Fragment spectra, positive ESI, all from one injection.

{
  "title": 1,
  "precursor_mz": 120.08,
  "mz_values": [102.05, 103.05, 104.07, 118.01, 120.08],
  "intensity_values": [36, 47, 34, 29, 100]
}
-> Tentative composition C8H10N+. May be an in-source fragment. Retention 0.8 min.

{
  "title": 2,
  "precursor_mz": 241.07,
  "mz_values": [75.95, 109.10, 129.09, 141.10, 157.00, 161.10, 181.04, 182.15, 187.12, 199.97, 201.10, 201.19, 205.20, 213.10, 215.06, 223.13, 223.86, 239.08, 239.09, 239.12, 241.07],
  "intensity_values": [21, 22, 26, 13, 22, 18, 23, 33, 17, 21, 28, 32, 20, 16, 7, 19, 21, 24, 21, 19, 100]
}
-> Tentative composition C9H14NaO6+. A better scan would help confirm this. Retention 3.0 min.

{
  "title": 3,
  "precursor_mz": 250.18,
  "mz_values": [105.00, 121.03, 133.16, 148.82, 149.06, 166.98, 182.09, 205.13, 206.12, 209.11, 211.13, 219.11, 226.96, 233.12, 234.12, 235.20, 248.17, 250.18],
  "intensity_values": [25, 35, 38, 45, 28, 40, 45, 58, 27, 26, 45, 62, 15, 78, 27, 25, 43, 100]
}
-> Tentative composition C13H25NNaO2+. Another ion of the same compound would help confirm this. Retention 4.5 min.

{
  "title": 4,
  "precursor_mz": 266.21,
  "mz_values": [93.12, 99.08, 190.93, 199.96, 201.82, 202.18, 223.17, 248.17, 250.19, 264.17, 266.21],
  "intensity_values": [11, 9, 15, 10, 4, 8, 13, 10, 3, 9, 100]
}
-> Tentative composition C14H29NNaO2+. Another ion of the same compound would help confirm this. Retention 5.5 min.

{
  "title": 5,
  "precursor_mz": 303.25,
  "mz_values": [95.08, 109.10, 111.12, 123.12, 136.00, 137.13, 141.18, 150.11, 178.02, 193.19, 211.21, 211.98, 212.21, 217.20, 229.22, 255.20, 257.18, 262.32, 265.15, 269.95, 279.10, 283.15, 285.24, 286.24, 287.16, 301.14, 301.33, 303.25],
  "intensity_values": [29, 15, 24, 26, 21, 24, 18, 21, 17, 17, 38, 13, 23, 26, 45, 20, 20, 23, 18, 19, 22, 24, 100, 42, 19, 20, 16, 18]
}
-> Probably MG 14:0, C17H34O4, as [M+H]+. Retention 6.7 min.

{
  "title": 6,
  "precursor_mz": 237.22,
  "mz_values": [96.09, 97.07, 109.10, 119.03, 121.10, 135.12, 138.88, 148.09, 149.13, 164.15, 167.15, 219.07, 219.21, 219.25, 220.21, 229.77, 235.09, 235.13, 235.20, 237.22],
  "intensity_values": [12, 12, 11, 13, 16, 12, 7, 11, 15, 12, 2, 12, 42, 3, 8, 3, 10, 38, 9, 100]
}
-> Tentative composition C16H29O+. A better scan would help confirm this. Retention 7.3 min.

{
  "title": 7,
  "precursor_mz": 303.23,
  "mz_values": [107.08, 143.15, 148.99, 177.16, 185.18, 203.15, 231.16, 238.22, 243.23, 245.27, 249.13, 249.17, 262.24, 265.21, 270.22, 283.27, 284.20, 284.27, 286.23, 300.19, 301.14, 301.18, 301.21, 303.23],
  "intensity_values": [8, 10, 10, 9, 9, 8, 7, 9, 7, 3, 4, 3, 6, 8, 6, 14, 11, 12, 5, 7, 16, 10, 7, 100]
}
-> Tentative composition C18H32NaO2+. Another ion of the same compound would help confirm this. Retention 7.5 min.

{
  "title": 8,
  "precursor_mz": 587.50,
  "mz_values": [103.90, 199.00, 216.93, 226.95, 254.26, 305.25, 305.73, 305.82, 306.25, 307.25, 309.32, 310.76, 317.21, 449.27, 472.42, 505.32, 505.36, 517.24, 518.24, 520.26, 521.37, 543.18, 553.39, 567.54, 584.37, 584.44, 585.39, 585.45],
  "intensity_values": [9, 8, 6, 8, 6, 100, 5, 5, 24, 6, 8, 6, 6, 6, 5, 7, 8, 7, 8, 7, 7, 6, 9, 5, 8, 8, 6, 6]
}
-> Tentative composition C36H68NaO4+. Another ion of the same compound would help confirm this. Estimated probability 0.67. Retention 8.6 min.

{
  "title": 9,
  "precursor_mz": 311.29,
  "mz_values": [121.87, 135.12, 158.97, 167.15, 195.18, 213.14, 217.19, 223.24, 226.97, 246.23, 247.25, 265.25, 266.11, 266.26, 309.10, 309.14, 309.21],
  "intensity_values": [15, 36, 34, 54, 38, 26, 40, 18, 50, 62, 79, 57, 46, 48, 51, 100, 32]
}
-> Tentative composition C20H39O2+. Retention 9.2 min.

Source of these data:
Sample origin: Homo sapiens
MS platform: maXis
Preparation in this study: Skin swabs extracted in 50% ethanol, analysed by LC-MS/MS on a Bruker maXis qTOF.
Sample metadata: material: facial skin swab; time: day 9
Project: 3D molecular analysis of skin surface Time Course -man-Face. MS/MS Data
